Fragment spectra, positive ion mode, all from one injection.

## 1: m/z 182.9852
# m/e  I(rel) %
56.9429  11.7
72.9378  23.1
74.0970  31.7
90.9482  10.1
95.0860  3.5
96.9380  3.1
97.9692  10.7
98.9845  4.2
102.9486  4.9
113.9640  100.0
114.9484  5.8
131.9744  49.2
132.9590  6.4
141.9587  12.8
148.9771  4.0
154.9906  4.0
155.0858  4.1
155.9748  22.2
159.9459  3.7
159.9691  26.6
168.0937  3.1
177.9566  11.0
Likely inorganic or metal-containing ion. It comes off at 7.6 min.

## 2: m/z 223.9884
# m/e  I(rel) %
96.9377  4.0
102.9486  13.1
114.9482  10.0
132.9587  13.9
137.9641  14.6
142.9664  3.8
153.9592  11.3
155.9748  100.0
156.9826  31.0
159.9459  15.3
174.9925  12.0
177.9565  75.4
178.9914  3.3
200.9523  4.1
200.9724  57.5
Likely inorganic or metal-containing ion. It comes off at 7.6 min.

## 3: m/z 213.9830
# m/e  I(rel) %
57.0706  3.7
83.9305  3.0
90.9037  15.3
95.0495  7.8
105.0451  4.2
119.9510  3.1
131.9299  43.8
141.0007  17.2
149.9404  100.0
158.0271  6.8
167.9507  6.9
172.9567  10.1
Likely inorganic or metal-containing ion. A better scan would help confirm this. It comes off at 7.6 min.

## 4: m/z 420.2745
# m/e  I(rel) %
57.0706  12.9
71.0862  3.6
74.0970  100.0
Tentative formulas, best first: C24H38NO5+ (score 0.71, explains 73%). If C24H38NO5+: fragment formulas: 74.0970 C4H12N+, 57.0706 C4H9+. It comes off at 7.6 min.

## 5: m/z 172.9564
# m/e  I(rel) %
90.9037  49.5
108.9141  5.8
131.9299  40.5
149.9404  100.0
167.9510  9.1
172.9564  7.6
Likely inorganic or metal-containing ion. It comes off at 7.7 min.

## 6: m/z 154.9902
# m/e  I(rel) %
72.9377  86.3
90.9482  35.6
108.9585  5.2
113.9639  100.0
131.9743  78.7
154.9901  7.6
Likely inorganic or metal-containing ion. It comes off at 7.7 min.

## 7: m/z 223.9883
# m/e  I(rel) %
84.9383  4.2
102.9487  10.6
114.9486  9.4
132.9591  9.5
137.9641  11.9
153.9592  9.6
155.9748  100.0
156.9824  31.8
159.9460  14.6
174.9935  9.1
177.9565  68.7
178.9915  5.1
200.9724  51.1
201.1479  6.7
Likely inorganic or metal-containing ion. It comes off at 7.7 min.

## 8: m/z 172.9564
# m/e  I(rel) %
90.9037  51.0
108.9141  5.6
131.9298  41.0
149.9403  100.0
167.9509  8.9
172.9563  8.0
Likely inorganic or metal-containing ion. It comes off at 7.8 min.

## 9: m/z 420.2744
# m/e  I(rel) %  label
57.0707  10.8  C4H9+
74.0970  100.0  C4H12N+
218.1574  14.2
Tentative composition C24H38NO5+. Another ion of the same compound would help confirm this. It comes off at 7.8 min.

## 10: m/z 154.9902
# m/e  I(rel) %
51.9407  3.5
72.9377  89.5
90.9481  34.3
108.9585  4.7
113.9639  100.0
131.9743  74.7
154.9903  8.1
Likely inorganic or metal-containing ion. It comes off at 7.8 min.

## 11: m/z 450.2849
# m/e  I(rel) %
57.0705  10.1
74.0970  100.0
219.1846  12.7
Tentative formulas, best first: C25H40NO6+ (score 0.62, explains 74%). If C25H40NO6+: assigned ions: 74.0970 C4H12N+, 57.0705 C4H9+. It comes off at 7.8 min.

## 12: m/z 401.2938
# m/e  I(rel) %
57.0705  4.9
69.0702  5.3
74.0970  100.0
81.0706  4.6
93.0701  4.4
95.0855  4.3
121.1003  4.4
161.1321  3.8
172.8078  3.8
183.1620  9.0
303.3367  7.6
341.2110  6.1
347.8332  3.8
By mass alone: 74.0970 C4H12N+, 69.0702 C5H9+. It comes off at 7.8 min.

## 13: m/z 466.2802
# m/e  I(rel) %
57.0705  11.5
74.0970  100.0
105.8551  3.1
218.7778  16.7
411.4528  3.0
By mass alone: 74.0970 C4H12N+. Tentative formulas, best first: C25H40NO7+ (score 0.10, explains 34%). It comes off at 7.8 min.

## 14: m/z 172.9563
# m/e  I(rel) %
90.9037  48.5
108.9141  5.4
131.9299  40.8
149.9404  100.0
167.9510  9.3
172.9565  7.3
Likely inorganic or metal-containing ion. It comes off at 7.9 min.

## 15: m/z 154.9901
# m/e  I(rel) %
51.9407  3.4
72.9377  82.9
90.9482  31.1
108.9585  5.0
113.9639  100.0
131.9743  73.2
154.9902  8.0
Likely inorganic or metal-containing ion. It comes off at 7.9 min.

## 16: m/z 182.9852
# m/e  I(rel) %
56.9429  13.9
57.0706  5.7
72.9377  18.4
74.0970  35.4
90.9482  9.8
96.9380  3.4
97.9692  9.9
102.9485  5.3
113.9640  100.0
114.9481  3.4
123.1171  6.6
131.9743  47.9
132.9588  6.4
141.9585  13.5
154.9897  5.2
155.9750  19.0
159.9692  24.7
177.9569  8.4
Likely inorganic or metal-containing ion. It comes off at 7.9 min.

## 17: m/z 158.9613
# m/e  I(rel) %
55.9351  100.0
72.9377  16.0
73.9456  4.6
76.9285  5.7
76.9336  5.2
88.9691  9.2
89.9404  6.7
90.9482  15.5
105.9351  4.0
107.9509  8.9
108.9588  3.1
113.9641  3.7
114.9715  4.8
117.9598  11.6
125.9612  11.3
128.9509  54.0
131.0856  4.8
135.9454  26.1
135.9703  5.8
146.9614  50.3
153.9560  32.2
Likely inorganic or metal-containing ion. It comes off at 7.9 min.

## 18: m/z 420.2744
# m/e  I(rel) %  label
57.0705  11.5  C4H9+
71.0861  4.1  C5H11+
74.0970  100.0  C4H12N+
150.0271  3.1
217.8084  17.3
303.3380  3.2
Tentative composition C24H38NO5+. Another ion of the same compound would help confirm this. It comes off at 7.9 min.

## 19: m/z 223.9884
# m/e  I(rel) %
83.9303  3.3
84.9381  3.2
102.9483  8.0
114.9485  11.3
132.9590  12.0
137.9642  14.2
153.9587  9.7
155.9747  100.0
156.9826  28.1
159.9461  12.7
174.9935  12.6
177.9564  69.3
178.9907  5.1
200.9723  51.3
Likely inorganic or metal-containing ion. It comes off at 8.0 min.

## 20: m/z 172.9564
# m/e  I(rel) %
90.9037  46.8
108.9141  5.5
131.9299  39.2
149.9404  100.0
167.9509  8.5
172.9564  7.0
Likely inorganic or metal-containing ion. It comes off at 8.0 min.

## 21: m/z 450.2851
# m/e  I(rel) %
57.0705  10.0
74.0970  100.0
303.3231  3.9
Tentative formulas, best first: C25H40NO6+ (score 0.65, explains 67%). If C25H40NO6+: fragments: 74.0970 C4H12N+, 57.0705 C4H9+. It comes off at 8.0 min.

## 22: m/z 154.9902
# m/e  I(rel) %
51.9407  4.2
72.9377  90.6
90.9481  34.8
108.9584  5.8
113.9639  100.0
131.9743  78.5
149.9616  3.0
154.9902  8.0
Likely inorganic or metal-containing ion. It comes off at 8.0 min.

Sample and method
Source given for the study: environmental samples
Instrument: Q Exactive
Method: LC-MS/MS positive mode, Q Exactive
Material: seawater dissolved organic matter (PPL extract)
Setting: shipboard incubation experiment
Study: LC-MS/MS based (pos mode) non-targeted Metabolomics from PPL solid-extracted DOM from EXPORTS ReRun
Accession: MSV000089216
